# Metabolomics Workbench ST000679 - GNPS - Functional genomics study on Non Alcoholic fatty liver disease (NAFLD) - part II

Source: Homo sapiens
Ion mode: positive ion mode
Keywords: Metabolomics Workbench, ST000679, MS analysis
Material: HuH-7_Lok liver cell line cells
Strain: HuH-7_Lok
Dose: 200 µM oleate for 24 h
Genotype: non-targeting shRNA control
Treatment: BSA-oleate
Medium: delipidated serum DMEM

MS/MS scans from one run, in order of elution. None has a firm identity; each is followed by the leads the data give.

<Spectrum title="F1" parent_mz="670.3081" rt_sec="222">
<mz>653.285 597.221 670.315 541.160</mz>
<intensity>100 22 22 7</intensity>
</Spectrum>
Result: No confident formula. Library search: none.

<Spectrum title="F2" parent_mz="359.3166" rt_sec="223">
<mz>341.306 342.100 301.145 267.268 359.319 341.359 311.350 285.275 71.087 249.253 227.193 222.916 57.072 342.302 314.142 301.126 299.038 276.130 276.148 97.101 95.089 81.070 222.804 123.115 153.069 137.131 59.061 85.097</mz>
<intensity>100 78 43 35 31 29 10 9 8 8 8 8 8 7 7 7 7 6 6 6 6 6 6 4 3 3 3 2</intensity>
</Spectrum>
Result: The ion is C21H43O4+. This scan alone may not settle the call.

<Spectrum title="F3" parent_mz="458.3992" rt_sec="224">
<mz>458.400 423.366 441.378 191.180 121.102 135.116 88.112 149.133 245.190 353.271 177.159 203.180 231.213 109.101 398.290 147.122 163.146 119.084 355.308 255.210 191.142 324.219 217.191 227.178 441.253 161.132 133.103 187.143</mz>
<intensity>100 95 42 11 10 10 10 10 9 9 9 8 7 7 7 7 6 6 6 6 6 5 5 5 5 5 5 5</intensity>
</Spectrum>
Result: Best ion formula, uncertain: C30H52NO2+. This scan alone may not settle the call.

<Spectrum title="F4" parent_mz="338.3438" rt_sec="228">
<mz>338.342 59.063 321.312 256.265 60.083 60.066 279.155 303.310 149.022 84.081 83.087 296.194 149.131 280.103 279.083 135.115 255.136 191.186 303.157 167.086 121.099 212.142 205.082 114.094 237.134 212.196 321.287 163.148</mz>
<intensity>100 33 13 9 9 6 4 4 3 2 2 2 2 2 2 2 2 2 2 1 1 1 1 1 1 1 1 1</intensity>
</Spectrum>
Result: Best ion formula, uncertain: C22H44NO+. This scan alone may not settle the call.

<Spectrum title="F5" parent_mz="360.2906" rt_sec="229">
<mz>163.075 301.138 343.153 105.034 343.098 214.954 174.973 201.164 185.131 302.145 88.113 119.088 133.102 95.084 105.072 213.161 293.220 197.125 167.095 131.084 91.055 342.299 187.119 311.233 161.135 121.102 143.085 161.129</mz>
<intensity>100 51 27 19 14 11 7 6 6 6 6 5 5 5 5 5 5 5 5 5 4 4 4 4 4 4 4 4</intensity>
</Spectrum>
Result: Best ion formula, uncertain: C23H38NO2+. This scan alone may not settle the call. Confidence 0.81.
Assigned peaks: 88.113 C5H14N+; 91.055 C7H7+; 105.034 C7H5O+; 133.102 C10H13+; 163.075 C10H11O2+; 201.164 C15H21+

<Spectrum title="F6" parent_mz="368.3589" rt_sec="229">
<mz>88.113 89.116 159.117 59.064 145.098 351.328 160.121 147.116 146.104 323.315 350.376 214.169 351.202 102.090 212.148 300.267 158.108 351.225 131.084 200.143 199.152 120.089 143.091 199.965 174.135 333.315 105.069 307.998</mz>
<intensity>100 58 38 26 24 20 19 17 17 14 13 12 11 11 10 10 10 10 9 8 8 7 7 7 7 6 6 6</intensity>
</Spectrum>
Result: Small ions: 159.117 C12H15+, 88.113 C5H14N+. No confident formula. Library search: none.

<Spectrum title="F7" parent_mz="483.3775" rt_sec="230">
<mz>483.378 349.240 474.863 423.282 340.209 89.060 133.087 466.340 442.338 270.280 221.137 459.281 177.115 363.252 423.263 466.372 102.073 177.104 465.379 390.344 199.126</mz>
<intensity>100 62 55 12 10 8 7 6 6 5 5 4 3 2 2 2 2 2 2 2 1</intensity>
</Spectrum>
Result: Small ions: 133.087 C6H13O3+, 89.060 C4H9O2+. No confident formula. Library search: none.

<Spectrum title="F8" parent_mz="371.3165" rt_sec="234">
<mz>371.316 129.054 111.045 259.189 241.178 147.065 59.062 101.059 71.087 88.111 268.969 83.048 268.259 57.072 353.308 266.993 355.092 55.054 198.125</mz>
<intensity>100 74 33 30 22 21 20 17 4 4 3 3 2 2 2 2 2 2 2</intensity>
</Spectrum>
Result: [M+H]+ of C22H42O4; best candidate, uncertain: Di(2-ethylhexyl) adipate, CCCCC(CC)COC(=O)CCCCC(=O)OCC(CC)CCCC. Confidence 0.57.
Assigned peaks: 101.059 C5H9O2+; 111.045 C6H7O2+; 129.054 C6H9O3+; 147.065 C6H11O4+; 259.189 C14H27O4+; 371.316 C22H43O4+ (precursor)
Possible structures for C22H42O4 [M+H]+ (probability): 57% Di(2-ethylhexyl) adipate, CCCCC(CC)COC(=O)CCCCC(=O)OCC(CC)CCCC; 12% Dioctyl adipate, CCCCCCCCOC(=O)CCCCC(=O)OCCCCCCCC; 4% bis(6-methylheptyl) hexanedioate, CC(C)CCCCCOC(=O)CCCCC(=O)OCCCCCC(C)C; 27% other

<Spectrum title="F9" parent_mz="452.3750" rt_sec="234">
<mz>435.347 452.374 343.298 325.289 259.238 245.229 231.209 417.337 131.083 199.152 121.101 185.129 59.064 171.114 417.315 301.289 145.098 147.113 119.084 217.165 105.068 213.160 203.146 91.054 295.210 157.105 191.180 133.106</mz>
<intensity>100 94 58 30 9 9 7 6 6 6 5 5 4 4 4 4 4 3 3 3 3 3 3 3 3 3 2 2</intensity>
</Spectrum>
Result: Probably MG 24:4, C27H46O4, as [M+NH4]+. Confidence 0.70.
Assigned peaks: 121.101 C9H13+; 301.289 C22H37+; 325.289 C24H37+; 343.298 C24H39O+; 417.337 C27H45O3+ (H2O + NH3 lost); 435.347 C27H47O4+ (NH3 lost); 452.374 C27H50NO4+ (precursor)

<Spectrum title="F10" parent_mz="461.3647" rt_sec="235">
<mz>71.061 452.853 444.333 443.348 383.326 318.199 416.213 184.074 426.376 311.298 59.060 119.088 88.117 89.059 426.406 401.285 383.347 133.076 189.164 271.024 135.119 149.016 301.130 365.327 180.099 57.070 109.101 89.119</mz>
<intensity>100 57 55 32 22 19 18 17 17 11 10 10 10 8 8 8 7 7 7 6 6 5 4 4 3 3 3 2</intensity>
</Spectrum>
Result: Small ions: 133.076 C8H9N2+, 71.061 C3H7N2+, 59.060 C2H7N2+. No confident formula. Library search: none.

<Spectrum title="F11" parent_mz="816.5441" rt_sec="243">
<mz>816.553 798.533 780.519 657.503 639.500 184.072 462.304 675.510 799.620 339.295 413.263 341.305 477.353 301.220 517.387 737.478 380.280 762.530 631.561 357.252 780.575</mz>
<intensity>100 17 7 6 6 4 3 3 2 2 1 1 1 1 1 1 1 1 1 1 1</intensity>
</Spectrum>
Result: Precursor loses H2O to 798.533, 2 H2O to 780.519. No confident formula. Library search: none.

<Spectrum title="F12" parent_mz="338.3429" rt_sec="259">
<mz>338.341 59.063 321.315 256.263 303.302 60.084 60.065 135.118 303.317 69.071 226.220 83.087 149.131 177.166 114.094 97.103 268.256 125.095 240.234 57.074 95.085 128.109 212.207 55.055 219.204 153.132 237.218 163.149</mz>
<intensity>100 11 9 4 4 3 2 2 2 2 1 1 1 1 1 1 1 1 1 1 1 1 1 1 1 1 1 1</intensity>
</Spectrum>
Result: The ion is C22H44NO+. This scan alone may not settle the call.

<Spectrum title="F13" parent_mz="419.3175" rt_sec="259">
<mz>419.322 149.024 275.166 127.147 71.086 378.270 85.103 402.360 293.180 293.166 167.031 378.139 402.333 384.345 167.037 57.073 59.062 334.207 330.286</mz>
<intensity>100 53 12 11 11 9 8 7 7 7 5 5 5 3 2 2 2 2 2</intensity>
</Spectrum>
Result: Small ions: 71.086 C5H11+. No confident formula. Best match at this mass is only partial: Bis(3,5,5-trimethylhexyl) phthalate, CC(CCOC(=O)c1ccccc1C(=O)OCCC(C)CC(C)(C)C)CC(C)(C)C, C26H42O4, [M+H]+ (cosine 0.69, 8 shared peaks).

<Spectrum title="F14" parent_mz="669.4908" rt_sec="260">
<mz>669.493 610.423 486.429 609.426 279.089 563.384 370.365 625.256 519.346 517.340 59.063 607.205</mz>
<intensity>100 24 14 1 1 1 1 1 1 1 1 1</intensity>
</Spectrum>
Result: A weak lead: SM 30:1;O2, C35H71N2O6P, [M+Na]+. Confidence 0.52.
Assigned peaks: 609.426 C33H63NaO6P+ (C2H8N2 lost); 610.423 C32H62NNaO6P+ (C3H9N lost); 669.493 C35H71N2NaO6P+ (precursor)

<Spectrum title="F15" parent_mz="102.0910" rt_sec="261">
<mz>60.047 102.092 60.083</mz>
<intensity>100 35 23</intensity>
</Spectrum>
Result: Best ion formula, uncertain: C5H12NO+.

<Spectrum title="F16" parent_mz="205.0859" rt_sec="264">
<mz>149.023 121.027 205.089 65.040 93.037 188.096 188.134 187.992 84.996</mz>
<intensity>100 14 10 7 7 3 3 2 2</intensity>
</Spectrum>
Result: [M+H-H2O]+ of C12H14O4, probably Monobutyl phthalate, CCCCOC(=O)c1ccccc1C(=O)O. This scan alone may not settle the call. Confidence 0.72.
Assigned peaks: 149.023 C8H5O3+ (piece *C(=O)c1ccccc1C(=O)O)
Possible structures for C12H14O4 [M+H-H2O]+ (probability): 72% Monobutyl phthalate, CCCCOC(=O)c1ccccc1C(=O)O; 28% other

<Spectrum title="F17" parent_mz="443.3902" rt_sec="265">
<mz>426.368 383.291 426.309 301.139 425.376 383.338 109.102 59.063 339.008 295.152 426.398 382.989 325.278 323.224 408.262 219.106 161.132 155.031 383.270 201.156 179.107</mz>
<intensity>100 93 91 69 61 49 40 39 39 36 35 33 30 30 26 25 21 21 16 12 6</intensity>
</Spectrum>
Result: Small ions: 161.132 C12H17+, 109.102 C8H13+. No confident formula. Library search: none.

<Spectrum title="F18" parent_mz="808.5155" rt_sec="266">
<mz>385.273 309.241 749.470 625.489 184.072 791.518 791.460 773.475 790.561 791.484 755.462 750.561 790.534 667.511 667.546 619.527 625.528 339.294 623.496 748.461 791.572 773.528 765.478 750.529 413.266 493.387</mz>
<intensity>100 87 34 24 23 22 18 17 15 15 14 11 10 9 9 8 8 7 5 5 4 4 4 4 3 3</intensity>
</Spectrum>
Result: Best ion formula, uncertain: C44H75NO10P+.
Assigned peaks: 309.241 C19H33O3+; 619.527 C39H71O5+; 755.462 C44H68O8P+ (2 H2O + NH3 lost); 773.475 C44H70O9P+ (H2O + NH3 lost); 791.484 C44H72O10P+ (NH3 lost)

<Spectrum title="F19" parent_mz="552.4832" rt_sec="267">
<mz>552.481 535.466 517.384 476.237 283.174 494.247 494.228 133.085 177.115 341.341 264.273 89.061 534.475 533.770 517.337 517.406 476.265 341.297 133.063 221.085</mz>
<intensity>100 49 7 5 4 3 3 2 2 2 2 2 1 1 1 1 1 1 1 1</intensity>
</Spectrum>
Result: Best ion formula, uncertain: C30H66NO7+.
